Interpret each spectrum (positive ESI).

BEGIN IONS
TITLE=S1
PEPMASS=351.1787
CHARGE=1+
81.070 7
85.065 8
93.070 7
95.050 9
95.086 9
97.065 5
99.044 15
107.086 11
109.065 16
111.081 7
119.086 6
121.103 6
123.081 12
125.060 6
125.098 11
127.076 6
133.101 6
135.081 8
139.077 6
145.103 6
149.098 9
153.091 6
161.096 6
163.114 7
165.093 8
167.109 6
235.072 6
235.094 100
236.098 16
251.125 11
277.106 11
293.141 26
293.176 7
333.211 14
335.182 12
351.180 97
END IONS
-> Likely formula C17H28O6 ([M+Na]+, ion C17H28NaO6+). A better scan would help confirm this. Confidence 0.72. Elutes at 3.1 min.
Peaks:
- 351.180 C17H28NaO6+ precursor
- 293.176 C17H25O4+ (H3NaO2 lost)
- 277.106 C13H18NaO5+ (C4H10O lost)
- 251.125 C12H20NaO4+
- 235.094 C11H16NaO4+
- 161.096 C11H13O+
- 153.091 C9H13O2+
- 135.081 C9H11O+
- 133.101 C10H13+
- 127.076 C7H11O2+
- 125.060 C7H9O2+
- 119.086 C9H11+
- 111.081 C7H11O+
- 109.065 C7H9O+
- 107.086 C8H11+
- 99.044 C5H7O2+
- 97.065 C6H9O+
- 95.086 C7H11+
- 95.050 C6H7O+
- 93.070 C7H9+
- 85.065 C5H9O+
- 81.070 C6H9+

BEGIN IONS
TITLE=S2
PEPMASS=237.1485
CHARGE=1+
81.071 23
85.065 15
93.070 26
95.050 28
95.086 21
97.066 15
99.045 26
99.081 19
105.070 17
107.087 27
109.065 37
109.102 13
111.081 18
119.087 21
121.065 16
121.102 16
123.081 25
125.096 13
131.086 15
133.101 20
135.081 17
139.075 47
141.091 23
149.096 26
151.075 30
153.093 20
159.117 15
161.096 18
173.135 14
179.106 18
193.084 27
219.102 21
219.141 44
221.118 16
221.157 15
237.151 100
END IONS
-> Small ions: 159.117 C12H15+, 149.096 C10H13O+, 135.081 C9H11O+, 133.101 C10H13+, 131.086 C10H11+, 121.102 C9H13+, 121.065 C8H9O+, 111.081 C7H11O+, 109.102 C8H13+, 109.065 C7H9O+, 105.070 C8H9+, 99.081 C6H11O+, 99.045 C5H7O2+, 95.086 C7H11+, 95.050 C6H7O+, 93.070 C7H9+, 85.065 C5H9O+, 81.071 C6H9+. Elutes at 3.2 min.

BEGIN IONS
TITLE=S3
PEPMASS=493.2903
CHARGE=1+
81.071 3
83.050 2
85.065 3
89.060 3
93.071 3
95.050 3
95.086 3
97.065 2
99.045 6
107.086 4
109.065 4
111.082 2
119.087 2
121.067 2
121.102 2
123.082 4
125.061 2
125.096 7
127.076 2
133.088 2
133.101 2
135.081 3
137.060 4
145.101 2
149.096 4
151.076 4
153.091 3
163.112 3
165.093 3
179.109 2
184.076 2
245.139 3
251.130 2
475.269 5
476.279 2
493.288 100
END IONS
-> Small ions: 163.112 C11H15O+, 145.101 C11H13+, 135.081 C9H11O+, 133.101 C10H13+, 127.076 C7H11O2+, 121.102 C9H13+, 109.065 C7H9O+, 107.086 C8H11+, 99.045 C5H7O2+, 97.065 C6H9O+, 95.086 C7H11+, 95.050 C6H7O+, 93.071 C7H9+, 89.060 C4H9O2+, 85.065 C5H9O+, 81.071 C6H9+. Elutes at 3.4 min.

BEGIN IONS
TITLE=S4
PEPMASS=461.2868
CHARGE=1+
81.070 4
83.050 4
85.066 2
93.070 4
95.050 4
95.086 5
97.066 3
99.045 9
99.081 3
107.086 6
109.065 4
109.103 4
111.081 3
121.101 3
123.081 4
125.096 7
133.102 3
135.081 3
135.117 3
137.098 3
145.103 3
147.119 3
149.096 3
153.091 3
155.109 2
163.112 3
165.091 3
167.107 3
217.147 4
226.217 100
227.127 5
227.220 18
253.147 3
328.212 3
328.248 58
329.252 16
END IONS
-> Small ions: 107.086 C8H11+, 99.045 C5H7O2+. Elutes at 4.2 min.

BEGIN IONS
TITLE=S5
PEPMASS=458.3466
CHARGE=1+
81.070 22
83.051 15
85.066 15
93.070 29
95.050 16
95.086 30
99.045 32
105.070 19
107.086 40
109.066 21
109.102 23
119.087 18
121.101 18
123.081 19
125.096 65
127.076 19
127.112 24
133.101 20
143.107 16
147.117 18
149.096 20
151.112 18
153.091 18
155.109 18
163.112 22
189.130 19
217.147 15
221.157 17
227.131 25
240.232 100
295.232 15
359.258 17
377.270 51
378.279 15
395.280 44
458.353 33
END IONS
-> Ranked ion formulas (unconfirmed): C25H48NO6+ 0.54. If C25H48NO6+: assigned ions: 395.280 C23H39O5+, 377.270 C23H37O4+, 359.258 C23H35O3+, 240.232 C15H30NO+, 163.112 C11H15O+, 153.091 C9H13O2+, 151.112 C10H15O+, 149.096 C10H13O+, 147.117 C11H15+, 143.107 C8H15O2+, 133.101 C10H13+, 127.112 C8H15O+, 127.076 C7H11O2+, 121.101 C9H13+, 109.102 C8H13+, 107.086 C8H11+, 105.070 C8H9+, 99.045 C5H7O2+, 95.086 C7H11+, 95.050 C6H7O+, 93.070 C7H9+, 81.070 C6H9+. Elutes at 4.3 min.

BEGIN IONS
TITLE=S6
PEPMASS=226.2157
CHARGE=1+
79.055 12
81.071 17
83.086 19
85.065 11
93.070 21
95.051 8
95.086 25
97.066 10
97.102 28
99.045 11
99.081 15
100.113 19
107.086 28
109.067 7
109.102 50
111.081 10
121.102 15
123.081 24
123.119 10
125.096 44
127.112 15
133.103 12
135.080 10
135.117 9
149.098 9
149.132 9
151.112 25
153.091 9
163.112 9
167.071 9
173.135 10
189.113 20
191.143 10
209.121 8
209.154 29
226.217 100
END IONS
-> Best ion formula, uncertain: C14H28NO+. Confidence 0.83. Elutes at 4.3 min.
Peaks:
- 226.217 C14H28NO+ precursor
- 149.132 C11H17+ (C3H11NO lost)
- 127.112 C8H15O+ (C6H13N lost)
- 121.102 C9H13+
- 111.081 C7H11O+
- 109.102 C8H13+
- 107.086 C8H11+
- 100.113 C6H14N+
- 99.081 C6H11O+
- 97.102 C7H13+
- 95.086 C7H11+
- 93.070 C7H9+
- 85.065 C5H9O+
- 83.086 C6H11+
- 81.071 C6H9+
- 79.055 C6H7+

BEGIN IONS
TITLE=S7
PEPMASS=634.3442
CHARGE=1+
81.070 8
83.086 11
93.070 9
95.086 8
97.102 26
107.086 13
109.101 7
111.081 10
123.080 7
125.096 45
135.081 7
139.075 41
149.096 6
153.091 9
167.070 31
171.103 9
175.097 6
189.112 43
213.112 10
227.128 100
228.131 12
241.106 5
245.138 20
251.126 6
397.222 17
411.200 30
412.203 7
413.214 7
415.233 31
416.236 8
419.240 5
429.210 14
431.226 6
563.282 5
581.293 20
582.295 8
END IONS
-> Best ion formula, uncertain: C30H52NO13+. Confidence 0.69. Elutes at 4.5 min.
Peaks:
- 415.233 C21H35O8+
- 411.200 C21H31O8+
- 397.222 C21H33O7+
- 245.138 C12H21O5+
- 227.128 C12H19O4+
- 213.112 C11H17O4+
- 189.112 C9H17O4+
- 175.097 C8H15O4+
- 167.070 C9H11O3+
- 153.091 C9H13O2+
- 149.096 C10H13O+
- 139.075 C8H11O2+
- 135.081 C9H11O+
- 111.081 C7H11O+
- 109.101 C8H13+
- 107.086 C8H11+
- 97.102 C7H13+
- 95.086 C7H11+
- 93.070 C7H9+
- 83.086 C6H11+
- 81.070 C6H9+

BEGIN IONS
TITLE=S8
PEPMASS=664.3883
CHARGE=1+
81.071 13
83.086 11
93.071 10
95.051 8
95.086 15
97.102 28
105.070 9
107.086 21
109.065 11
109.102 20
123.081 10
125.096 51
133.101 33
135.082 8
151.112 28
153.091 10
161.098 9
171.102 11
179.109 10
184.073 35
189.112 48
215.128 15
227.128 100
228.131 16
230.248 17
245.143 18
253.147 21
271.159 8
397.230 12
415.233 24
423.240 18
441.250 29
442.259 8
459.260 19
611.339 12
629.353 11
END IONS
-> Mass differences fit H2O + NH3 to 629.353. Small ions: 171.102 C9H15O3+, 133.101 C10H13+, 109.102 C8H13+, 109.065 C7H9O+, 107.086 C8H11+, 105.070 C8H9+, 97.102 C7H13+, 95.086 C7H11+, 83.086 C6H11+, 81.071 C6H9+. Elutes at 4.7 min.

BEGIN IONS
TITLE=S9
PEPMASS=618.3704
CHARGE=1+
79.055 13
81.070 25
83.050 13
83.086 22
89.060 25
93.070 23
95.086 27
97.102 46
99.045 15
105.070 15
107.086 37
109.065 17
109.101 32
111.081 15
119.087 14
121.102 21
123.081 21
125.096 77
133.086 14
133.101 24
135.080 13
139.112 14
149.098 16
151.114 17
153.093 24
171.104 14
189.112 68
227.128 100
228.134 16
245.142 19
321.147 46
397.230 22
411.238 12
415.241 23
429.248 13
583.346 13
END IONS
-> Small ions: 139.112 C9H15O+, 133.101 C10H13+, 133.086 C6H13O3+, 121.102 C9H13+, 111.081 C7H11O+, 109.101 C8H13+, 109.065 C7H9O+, 107.086 C8H11+, 105.070 C8H9+, 99.045 C5H7O2+, 97.102 C7H13+, 95.086 C7H11+, 93.070 C7H9+, 89.060 C4H9O2+, 83.086 C6H11+, 83.050 C5H7O+, 81.070 C6H9+, 79.055 C6H7+. Elutes at 5.0 min.

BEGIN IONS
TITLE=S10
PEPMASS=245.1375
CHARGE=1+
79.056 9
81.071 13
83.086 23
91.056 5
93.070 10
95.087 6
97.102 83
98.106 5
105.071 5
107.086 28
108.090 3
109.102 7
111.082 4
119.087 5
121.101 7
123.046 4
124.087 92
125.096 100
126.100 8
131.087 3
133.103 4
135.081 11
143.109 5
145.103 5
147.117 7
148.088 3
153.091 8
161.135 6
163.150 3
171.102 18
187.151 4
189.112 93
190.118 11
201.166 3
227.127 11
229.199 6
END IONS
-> Mass differences fit H2O to 227.127. Small ions: 147.117 C11H15+, 124.087 C6H10N3+, 121.101 C9H13+, 109.102 C8H13+, 107.086 C8H11+, 97.102 C7H13+, 93.070 C7H9+, 83.086 C6H11+. Elutes at 5.0 min.

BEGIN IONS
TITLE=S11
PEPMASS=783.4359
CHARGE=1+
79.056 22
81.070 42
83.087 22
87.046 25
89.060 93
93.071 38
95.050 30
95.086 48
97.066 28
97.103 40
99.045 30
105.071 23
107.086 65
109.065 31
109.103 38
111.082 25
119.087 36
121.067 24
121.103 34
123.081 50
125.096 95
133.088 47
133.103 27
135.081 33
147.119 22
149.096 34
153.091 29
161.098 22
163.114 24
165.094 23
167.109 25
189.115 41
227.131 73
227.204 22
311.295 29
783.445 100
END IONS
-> Small ions: 135.081 C9H11O+, 109.065 C7H9O+, 107.086 C8H11+, 99.045 C5H7O2+, 95.086 C7H11+, 95.050 C6H7O+, 89.060 C4H9O2+, 81.070 C6H9+. Elutes at 5.1 min.

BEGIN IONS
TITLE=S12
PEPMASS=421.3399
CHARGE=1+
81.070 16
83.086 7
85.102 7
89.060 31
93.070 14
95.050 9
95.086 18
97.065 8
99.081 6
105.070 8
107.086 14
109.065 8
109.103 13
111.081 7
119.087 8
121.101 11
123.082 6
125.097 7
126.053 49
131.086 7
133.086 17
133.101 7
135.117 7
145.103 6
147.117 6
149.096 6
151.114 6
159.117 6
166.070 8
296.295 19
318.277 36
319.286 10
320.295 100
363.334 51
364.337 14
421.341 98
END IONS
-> [M+Na]+ of C23H46N2O3; a weak lead is pendecamaine, CCCCCCCCCCCCCCCC(=O)NCCC[N+](C)(C)CC(=O)[O-] or something close to it. This ion alone may not settle the call. Confidence 0.63. Elutes at 5.2 min.
Peaks:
- 421.341 C23H46N2NaO3+ precursor
- 363.334 C21H44N2NaO+ (C2H2O2 lost)
- 320.295 C21H38NO+
- 318.277 C19H37NNaO+
- 296.295 C19H38NO+
- 159.117 C12H15+
- 149.096 C10H13O+
- 147.117 C11H15+
- 135.117 C10H15+
- 133.101 C10H13+
- 131.086 C10H11+
- 126.053 C4H9NNaO2+
- 121.101 C9H13+
- 111.081 C7H11O+
- 109.065 C7H9O+
- 107.086 C8H11+
- 105.070 C8H9+
- 99.081 C6H11O+
- 97.065 C6H9O+
- 95.086 C7H11+
- 95.050 C6H7O+
- 93.070 C7H9+
- 85.102 C6H13+
- 83.086 C6H11+
- 81.070 C6H9+

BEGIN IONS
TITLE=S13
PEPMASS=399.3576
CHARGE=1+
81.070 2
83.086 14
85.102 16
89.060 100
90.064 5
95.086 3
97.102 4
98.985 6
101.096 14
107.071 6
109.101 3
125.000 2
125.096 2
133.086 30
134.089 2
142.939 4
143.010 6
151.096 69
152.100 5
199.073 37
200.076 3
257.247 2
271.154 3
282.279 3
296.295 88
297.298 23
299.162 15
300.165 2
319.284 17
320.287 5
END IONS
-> Likely pendecamaine, CCCCCCCCCCCCCCCC(=O)NCCC[N+](C)(C)CC(=O)[O-] or a close isomer (C23H46N2O3, [M+H]+). Confidence 0.75. Elutes at 5.3 min.
Peaks:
- 296.295 C19H38NO+
- 107.071 C4H11O3+
- 101.096 C6H13O+
- 97.102 C7H13+
- 85.102 C6H13+
- 83.086 C6H11+
Candidates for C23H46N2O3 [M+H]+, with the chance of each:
- 0.75 pendecamaine, CCCCCCCCCCCCCCCC(=O)NCCC[N+](C)(C)CC(=O)[O-]
- 0.25 not listed

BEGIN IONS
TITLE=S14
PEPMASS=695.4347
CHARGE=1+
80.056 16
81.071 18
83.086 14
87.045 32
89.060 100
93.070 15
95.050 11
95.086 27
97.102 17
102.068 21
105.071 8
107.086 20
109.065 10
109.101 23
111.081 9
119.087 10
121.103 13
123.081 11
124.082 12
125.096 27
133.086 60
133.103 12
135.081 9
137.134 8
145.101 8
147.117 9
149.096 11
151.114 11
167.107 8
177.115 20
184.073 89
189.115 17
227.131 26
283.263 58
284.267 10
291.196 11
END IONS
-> Small ions: 147.117 C11H15+, 145.101 C11H13+, 135.081 C9H11O+, 133.086 C6H13O3+, 111.081 C7H11O+, 109.101 C8H13+, 109.065 C7H9O+, 107.086 C8H11+, 97.102 C7H13+, 95.086 C7H11+, 95.050 C6H7O+, 93.070 C7H9+, 89.060 C4H9O2+, 87.045 C4H7O2+, 83.086 C6H11+, 81.071 C6H9+. Elutes at 5.4 min.

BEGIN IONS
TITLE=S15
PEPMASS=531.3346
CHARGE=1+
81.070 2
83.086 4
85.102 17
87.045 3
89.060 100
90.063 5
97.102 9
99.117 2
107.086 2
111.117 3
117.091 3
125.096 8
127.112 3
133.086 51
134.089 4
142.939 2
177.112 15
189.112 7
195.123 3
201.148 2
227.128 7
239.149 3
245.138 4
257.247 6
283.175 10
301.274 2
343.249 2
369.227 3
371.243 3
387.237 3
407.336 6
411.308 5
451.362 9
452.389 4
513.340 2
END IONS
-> Small ions: 133.086 C6H13O3+, 97.102 C7H13+, 89.060 C4H9O2+, 85.102 C6H13+. Ranked ion formulas (unconfirmed): C28H51O7S+ 0.30. Elutes at 5.4 min.

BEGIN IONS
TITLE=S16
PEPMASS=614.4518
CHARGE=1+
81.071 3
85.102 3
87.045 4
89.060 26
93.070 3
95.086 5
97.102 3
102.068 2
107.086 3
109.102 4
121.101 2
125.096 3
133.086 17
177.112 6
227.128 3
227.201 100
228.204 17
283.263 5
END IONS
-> Small ions: 133.086 C6H13O3+, 89.060 C4H9O2+. Elutes at 5.4 min.

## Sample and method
Sample origin: Homo sapiens
Instrument: Q Exactive
Study design: Swabs were taken from the skin of three volunteers and from surfaces of a car to map the chemistry of human habitats. The design compares body sites and car surfaces, with blanks as controls.
Preparation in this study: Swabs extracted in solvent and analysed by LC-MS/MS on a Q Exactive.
Material: skin swab
Dataset: MS Group 3 through 3
